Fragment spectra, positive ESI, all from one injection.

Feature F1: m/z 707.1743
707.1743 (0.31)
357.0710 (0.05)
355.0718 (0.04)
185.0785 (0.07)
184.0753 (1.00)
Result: Likely siloxane background ion. A better scan would help confirm this. Retention time: 9.4 min.

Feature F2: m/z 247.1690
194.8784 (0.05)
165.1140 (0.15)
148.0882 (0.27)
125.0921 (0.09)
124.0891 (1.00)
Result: Tentative composition C12H19N6+. Retention time: 9.7 min.
Annotated peaks: 165.1140 = C8H13N4+ loss of C4H6N2; 148.0882 = C8H10N3+ loss of C4H9N3; 124.0891 = C6H10N3+

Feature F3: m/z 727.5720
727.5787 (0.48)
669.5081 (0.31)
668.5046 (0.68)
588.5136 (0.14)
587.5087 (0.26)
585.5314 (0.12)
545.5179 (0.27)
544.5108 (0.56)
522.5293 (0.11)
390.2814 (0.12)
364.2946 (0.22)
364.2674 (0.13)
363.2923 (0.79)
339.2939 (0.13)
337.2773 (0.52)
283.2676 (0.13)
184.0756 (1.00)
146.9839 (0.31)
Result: Tentative composition C39H81N2NaO6P+. A better scan would help confirm this. Retention time: 8.9 min.
Annotated peaks: 727.5787 = precursor; 668.5046 = C36H72NNaO6P+ loss of C3H9N; 588.5136 = C34H71NO4P+; 522.5293 = C34H68NO2+; 283.2676 = C18H35O2+

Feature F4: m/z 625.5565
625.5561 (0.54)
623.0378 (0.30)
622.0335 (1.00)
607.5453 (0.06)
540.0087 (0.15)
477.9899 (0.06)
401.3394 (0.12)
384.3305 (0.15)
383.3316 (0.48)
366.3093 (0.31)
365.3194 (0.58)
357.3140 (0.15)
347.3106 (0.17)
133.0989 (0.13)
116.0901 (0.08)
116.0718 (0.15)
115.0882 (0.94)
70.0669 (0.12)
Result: The ion is C37H73N2O5+. Likely class: Carboxylic acids and derivatives. Retention time: 9.2 min.
Annotated peaks: 625.5561 = precursor; 607.5453 = C37H71N2O4+ loss of H2O; 401.3394 = C22H45N2O4+; 383.3316 = C22H43N2O3+; 365.3194 = C22H41N2O2+; 357.3140 = C20H41N2O3+; 133.0989 = C5H13N2O2+; 116.0718 = C5H10NO2+; 115.0882 = C5H11N2O+; 70.0669 = C4H8N+

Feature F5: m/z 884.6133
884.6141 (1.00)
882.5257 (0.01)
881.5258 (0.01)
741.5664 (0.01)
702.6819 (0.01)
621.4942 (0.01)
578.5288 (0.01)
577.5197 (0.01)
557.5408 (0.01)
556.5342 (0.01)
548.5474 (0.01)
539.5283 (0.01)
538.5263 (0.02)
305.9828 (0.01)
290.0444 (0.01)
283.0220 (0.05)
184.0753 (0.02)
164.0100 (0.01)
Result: Tentative composition C48H87NO11P+. A better scan would help confirm this. Retention time: 9.5 min.
Annotated peaks: 884.6141 = precursor; 556.5342 = C34H70NO4+; 283.0220 = C8H12O9P+; 164.0100 = C4H7NO4P+

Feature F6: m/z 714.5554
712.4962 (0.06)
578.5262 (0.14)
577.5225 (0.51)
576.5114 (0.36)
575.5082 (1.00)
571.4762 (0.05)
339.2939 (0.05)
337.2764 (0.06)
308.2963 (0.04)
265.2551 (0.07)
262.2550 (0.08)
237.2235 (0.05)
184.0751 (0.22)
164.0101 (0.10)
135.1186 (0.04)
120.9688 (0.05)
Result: Likely formula C40H75NO9 ([M+H]+, ion C40H76NO9+). Likely class: Sphingolipids. A better scan would help confirm this. Retention time: 9.3 min.
Annotated peaks: 577.5225 = C37H69O4+; 575.5082 = C37H67O4+; 571.4762 = C37H63O4+; 337.2764 = C21H37O3+; 308.2963 = C20H38NO+; 265.2551 = C18H33O+; 262.2550 = C18H32N+; 237.2235 = C16H29O+; 184.0751 = C12H10NO+; 135.1186 = C10H15+

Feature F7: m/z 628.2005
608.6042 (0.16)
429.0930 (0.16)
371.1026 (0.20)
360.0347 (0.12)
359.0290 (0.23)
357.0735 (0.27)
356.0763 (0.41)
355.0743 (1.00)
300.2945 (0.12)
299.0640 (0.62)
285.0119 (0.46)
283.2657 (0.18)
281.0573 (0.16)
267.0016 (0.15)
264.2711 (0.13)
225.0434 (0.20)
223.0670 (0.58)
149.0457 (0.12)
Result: Likely siloxane background ion. Retention time: 9.0 min.

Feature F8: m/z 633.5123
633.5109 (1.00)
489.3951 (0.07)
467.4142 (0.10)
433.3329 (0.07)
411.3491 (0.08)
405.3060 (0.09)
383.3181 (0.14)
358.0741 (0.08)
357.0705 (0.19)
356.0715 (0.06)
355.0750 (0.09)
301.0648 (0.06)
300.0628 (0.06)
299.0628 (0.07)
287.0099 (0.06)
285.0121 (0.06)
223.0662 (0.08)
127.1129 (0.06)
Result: The ion is C37H70NaO6+. A better scan would help confirm this. Retention time: 8.9 min.

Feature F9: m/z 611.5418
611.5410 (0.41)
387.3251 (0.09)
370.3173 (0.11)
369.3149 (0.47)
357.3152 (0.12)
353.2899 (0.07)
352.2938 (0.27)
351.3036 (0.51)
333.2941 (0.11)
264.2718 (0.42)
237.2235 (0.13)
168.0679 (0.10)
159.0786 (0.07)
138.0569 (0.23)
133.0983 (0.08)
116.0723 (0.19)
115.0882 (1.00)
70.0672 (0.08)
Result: Tentative composition C36H71N2O5+. Retention time: 9.0 min.
Chance of each structure for C36H70N2O5 [M+H]+: CCCCCCCCCCCCCC(CC(=O)NC(CCCN)C(=O)O)OC(=O)CCCCCCCCCCCC(C)C (in silico) (0.08); CC(C)CCCCCCCCCCCC(=O)OC(CCCCCCCCCCC(C)C)CC(=O)NC(CCCN)C(=O)O (in silico) (0.06); none of these (0.86)
Annotated peaks: 611.5410 = precursor; 387.3251 = C21H43N2O4+; 369.3149 = C21H41N2O3+; 357.3152 = C20H41N2O3+; 351.3036 = C21H39N2O2+; 333.2941 = C21H37N2O+; 264.2718 = C18H34N+; 237.2235 = C16H29O+; 168.0679 = C8H10NO3+; 159.0786 = C6H11N2O3+; 138.0569 = C7H8NO2+; 133.0983 = C5H13N2O2+; 116.0723 = C5H10NO2+; 115.0882 = C5H11N2O+; 70.0672 = C4H8N+

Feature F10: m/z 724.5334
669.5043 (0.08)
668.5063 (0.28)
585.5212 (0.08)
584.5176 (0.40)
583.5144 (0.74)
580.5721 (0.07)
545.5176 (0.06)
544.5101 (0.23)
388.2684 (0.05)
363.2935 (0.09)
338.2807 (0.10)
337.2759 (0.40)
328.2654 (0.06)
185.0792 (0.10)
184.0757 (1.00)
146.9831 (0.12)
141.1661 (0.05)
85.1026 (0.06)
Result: Tentative composition C41H75NO7P+. Likely class: Glycerophospholipids. Retention time: 9.1 min.
Annotated peaks: 668.5063 = C38H71NO6P+ loss of C3H4O; 584.5176 = C35H71NO3P+; 583.5144 = C39H67O3+; 544.5101 = C36H66NO2+; 363.2935 = C23H39O3+; 337.2759 = C21H37O3+; 328.2654 = C22H34NO+; 141.1661 = C10H21+; 85.1026 = C6H13+

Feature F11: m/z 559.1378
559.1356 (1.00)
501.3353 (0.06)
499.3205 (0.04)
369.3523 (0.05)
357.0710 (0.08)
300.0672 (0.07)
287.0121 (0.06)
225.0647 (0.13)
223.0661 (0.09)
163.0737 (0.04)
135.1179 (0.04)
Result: Likely siloxane background ion. A better scan would help confirm this. Retention time: 8.4 min.

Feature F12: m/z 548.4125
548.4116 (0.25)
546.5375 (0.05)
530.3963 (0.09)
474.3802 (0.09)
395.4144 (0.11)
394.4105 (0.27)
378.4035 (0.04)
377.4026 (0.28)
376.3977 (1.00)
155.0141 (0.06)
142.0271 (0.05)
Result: Likely the lipid LPE O-24:2 (C29H58NO6P, [M+H]+). Retention time: 8.7 min.
Annotated peaks: 548.4116 = precursor; 530.3963 = C29H57NO5P+ loss of H2O; 394.4105 = C26H52NO+; 376.3977 = C26H50N+; 142.0271 = C2H9NO4P+

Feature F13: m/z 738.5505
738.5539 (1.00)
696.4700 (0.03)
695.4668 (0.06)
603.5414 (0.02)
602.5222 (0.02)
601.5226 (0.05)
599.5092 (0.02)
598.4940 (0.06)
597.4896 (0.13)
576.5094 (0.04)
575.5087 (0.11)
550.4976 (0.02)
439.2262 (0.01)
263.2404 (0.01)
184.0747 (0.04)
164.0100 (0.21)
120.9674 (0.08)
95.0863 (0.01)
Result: Likely formula C42H76NO7P ([M+H]+, ion C42H77NO7P+). Likely class: Glycerophospholipids. A better scan would help confirm this. Retention time: 9.6 min.
Annotated peaks: 738.5539 = precursor; 603.5414 = C39H71O4+; 601.5226 = C39H69O4+; 599.5092 = C39H67O4+; 575.5087 = C37H67O4+; 439.2262 = C23H36O6P+; 263.2404 = C18H31O+; 164.0100 = C4H7NO4P+; 120.9674 = C2H2O4P+; 95.0863 = C7H11+

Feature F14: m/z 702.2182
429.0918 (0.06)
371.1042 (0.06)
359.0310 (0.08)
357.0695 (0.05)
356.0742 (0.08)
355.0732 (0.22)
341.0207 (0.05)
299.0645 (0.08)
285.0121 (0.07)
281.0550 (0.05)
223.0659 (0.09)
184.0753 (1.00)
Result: Likely siloxane background ion. Retention time: 9.4 min.

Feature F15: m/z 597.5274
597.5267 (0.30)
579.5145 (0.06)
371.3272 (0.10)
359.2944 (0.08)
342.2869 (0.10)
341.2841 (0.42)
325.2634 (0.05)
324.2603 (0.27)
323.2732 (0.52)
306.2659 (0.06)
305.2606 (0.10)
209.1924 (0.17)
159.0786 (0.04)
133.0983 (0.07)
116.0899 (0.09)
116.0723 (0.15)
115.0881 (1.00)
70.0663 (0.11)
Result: Tentative composition C35H69N2O5+. A better scan would help confirm this. Retention time: 8.8 min.
Annotated peaks: 597.5267 = precursor; 579.5145 = C35H67N2O4+ loss of H2O; 371.3272 = C21H43N2O3+; 359.2944 = C19H39N2O4+; 341.2841 = C19H37N2O3+; 306.2659 = C16H36NO4+; 305.2606 = C19H33N2O+; 209.1924 = C14H25O+; 159.0786 = C6H11N2O3+; 133.0983 = C5H13N2O2+; 116.0723 = C5H10NO2+; 115.0881 = C5H11N2O+; 70.0663 = C4H8N+

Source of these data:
Organism: Homo sapiens
Mass spectrometer: maXis
Preparation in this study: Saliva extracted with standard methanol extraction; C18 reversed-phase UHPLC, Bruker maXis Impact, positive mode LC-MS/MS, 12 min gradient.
Extract: methanol
Treatment: after tooth brushing
Material: saliva
Time: time point 9
Project: SEED - Saliva Metabolomics
Keywords: SEED, Saliva
